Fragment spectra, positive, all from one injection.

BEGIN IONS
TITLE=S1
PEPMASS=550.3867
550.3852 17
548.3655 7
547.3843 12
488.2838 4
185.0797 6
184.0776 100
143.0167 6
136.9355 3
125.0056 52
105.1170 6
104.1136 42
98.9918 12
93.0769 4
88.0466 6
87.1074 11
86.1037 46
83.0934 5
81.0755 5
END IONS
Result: A weak lead: LPC 20:1, C28H56NO7P, [M+H]+. Much of the strong signal is not assigned to this ion. Retention time: 3.8 min.

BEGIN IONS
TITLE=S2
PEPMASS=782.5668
782.5758 7 C44H81NO8P+ precursor
779.5367 3
441.2340 2
185.0809 2
184.0776 100 C12H10NO+
125.0050 20
95.0946 3
87.0497 8
86.1038 17
83.0923 3
81.0768 2
81.0385 2
END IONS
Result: A weak lead: PC 36:4, C44H80NO8P, [M+H]+. Retention time: 5.2 min.

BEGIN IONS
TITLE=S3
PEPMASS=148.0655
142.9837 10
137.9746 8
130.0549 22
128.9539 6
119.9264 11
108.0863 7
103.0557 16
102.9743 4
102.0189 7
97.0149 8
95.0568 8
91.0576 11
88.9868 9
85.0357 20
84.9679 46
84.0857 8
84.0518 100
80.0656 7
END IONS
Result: Losses from the precursor: H2O to 130.0549. Formula: undetermined. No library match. Retention time: 0.7 min.

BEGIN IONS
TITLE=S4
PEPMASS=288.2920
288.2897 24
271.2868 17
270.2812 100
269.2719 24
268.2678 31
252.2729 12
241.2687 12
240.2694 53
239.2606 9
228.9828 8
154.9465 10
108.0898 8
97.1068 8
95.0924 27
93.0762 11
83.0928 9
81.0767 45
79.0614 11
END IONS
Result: Losses from the precursor: H2O to 270.2812, 2 H2O to 252.2729. Formula: undetermined. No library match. Retention time: 3.2 min.

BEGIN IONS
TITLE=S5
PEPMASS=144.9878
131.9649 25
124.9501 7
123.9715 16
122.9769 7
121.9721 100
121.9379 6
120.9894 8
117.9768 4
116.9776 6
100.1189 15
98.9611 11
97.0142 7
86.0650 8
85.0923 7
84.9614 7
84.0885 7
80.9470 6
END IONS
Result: Reads as inorganic or metal-containing ion. Retention time: 4.4 min.

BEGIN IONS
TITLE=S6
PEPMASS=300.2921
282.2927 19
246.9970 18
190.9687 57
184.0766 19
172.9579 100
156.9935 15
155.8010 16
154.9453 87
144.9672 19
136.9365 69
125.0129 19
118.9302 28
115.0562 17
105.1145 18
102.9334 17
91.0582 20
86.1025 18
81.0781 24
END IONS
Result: Formula: undetermined. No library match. Retention time: 3.9 min.

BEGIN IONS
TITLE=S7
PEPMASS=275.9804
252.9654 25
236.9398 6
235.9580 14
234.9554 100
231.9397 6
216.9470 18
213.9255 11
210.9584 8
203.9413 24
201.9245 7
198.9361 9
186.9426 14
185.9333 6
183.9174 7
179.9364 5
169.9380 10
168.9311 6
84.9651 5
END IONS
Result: Reads as inorganic or metal-containing ion. Retention time: 6.7 min.

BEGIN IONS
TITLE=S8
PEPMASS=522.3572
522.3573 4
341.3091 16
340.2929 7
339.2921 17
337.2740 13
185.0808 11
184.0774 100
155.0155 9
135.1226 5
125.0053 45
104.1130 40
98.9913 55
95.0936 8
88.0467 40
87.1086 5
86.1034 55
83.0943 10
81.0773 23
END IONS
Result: The ion is C26H53NO7P+. Much of the strong signal is not assigned to this ion. Retention time: 4.3 min.

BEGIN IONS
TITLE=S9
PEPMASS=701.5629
185.0794 5
184.0779 100 C12H10NO+
125.0055 20
104.1131 3
98.9900 2
86.1033 24
END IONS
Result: Likely the lipid SM 34:2;O2 (C39H77N2O6P, [M+H]+). This scan alone may not settle the call. Retention time: 4.6 min.

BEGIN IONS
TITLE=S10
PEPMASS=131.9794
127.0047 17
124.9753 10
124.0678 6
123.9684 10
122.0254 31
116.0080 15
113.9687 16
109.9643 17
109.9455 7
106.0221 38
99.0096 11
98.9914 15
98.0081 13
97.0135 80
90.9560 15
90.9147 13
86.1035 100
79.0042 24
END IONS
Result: Losses from the precursor: H2O to 113.9687. Formula: undetermined. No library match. Retention time: 6.5 min.

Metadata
Species: Mus musculus
Acquired on: impact
Preparation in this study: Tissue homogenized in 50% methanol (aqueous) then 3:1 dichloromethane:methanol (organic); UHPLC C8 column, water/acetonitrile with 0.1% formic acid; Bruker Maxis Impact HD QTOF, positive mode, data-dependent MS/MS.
Extract: aqueous (50% methanol)
Treatment: uninfected control
Material: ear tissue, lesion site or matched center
Time: 8 weeks post-infection
Data set: Leishmania major ear infection Apr 2017
Keywords: cutaneous leishmaniasis, ear
